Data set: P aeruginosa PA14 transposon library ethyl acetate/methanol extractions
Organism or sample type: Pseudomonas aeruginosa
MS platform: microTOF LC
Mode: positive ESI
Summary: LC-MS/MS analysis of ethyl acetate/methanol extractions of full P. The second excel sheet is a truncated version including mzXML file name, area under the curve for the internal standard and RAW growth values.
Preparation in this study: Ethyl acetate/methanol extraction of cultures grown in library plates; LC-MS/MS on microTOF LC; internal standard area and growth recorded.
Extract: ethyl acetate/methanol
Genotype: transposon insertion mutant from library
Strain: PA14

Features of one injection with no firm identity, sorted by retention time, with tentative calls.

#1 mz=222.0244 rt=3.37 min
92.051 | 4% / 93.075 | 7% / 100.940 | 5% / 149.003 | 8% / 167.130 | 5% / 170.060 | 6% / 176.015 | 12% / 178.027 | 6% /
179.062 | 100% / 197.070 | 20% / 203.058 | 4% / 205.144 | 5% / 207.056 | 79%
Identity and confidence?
Ion formula probably C10H8NO3S+. This scan alone may not settle the call. Some main peaks are unassigned, so the spectrum may be mixed.

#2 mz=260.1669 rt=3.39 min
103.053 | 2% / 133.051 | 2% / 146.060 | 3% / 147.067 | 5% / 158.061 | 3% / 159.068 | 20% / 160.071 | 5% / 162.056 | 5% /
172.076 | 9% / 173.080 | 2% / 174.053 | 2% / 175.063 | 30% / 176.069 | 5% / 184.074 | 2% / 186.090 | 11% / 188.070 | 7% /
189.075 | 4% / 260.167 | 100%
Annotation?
Probably not a sample metabolite as such: calcium adduct ion, CaC15H26N+.

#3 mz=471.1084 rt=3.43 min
110.104 | 8% / 154.071 | 5% / 162.052 | 6% / 166.069 | 6% / 187.073 | 8% / 244.171 | 12% / 247.048 | 100% / 248.054 | 8% /
249.067 | 7% / 250.185 | 6% / 265.069 | 12% / 282.908 | 5% / 288.066 | 7% C18H10NO3+ / 289.008 | 6% / 307.142 | 8% / 339.228 | 7% /
385.194 | 6% / 409.162 | 6%
Identity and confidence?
The ion is C26H16N4NaO4+. This scan alone may not settle the call.

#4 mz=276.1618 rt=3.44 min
146.066 | 9% / 147.072 | 12% / 156.082 | 12% C11H10N+ / 159.064 | 32% / 162.060 | 12% / 168.030 | 9% / 174.048 | 8% / 175.064 | 37% /
176.074 | 12% / 186.057 | 17% / 188.073 | 13% C11H10NO2+ / 189.075 | 9% / 191.061 | 8% / 198.100 | 9% / 258.148 | 100% C16H20NO2+ / 259.157 | 11% /
274.180 | 21% / 276.159 | 13% C16H22NO3+ (precursor)
Which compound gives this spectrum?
Ion formula probably C16H22NO3+.

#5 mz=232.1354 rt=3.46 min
105.034 | 8% C7H5O+ / 116.049 | 5% C8H6N+ / 120.043 | 7% C7H6NO+ / 130.064 | 16% C9H8N+ / 146.058 | 6% / 147.064 | 15% / 158.064 | 23% / 159.069 | 83% /
160.067 | 28% / 162.056 | 20% C9H8NO2+ / 172.077 | 18% C11H10NO+ / 173.077 | 11% / 175.064 | 26% / 186.091 | 54% C12H12NO+ / 198.129 | 6% / 200.108 | 5% C13H14NO+ /
230.147 | 10% / 232.134 | 100% C14H18NO2+ (precursor)
What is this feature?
Ion formula probably C14H18NO2+.
Candidates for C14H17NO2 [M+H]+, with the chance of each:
  1-hydroxy-2-pentylquinolin-4-one, CCCCCc1cc(=O)c2ccccc2n1O, p=32%
  4-butyl-2-methyl-1-oxidoquinolin-1-ium-3-ol, CCCCc1c(O)c(C)[n+]([O-])c2ccccc12, p=4%
  2-butyl-4-methoxy-1-oxidoquinolin-1-ium, CCCCc1cc(OC)c2ccccc2[n+]1[O-], p=3%
  none of these, p=61%

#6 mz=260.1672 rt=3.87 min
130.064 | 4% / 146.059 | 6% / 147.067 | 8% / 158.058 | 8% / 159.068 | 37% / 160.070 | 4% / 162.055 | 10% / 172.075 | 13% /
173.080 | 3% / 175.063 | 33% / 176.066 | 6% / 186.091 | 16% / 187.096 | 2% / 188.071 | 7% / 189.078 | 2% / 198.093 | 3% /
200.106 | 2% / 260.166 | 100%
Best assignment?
Probably not a sample metabolite as such: calcium adduct ion, CaC15H26N+.

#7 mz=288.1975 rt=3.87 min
146.058 | 6% / 158.063 | 11% / 159.068 | 29% / 160.071 | 12% / 162.059 | 5% / 172.074 | 12% / 173.079 | 5% / 175.063 | 10% /
184.074 | 15% / 185.078 | 9% / 186.063 | 9% / 189.083 | 5% / 198.090 | 21% / 268.170 | 7% / 270.185 | 100% C18H24NO+ / 271.187 | 18% /
286.179 | 37% / 288.195 | 41% C18H26NO2+ (precursor)
What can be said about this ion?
Ion formula probably C18H26NO2+. This scan alone may not settle the call.

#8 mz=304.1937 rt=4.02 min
103.057 | 4% / 129.069 | 4% C10H9+ / 147.062 | 6% / 158.059 | 6% C10H8NO+ / 159.067 | 16% / 160.073 | 9% / 162.055 | 6% C9H8NO2+ / 172.071 | 8% /
175.064 | 15% / 176.069 | 11% C10H10NO2+ / 183.066 | 5% / 184.077 | 17% / 186.049 | 5% / 198.095 | 19% / 268.170 | 4% C18H22NO+ / 286.180 | 100% C18H24NO2+ /
287.186 | 24% / 304.193 | 10% C18H26NO3+ (precursor)
Best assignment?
Ion formula probably C18H26NO3+.
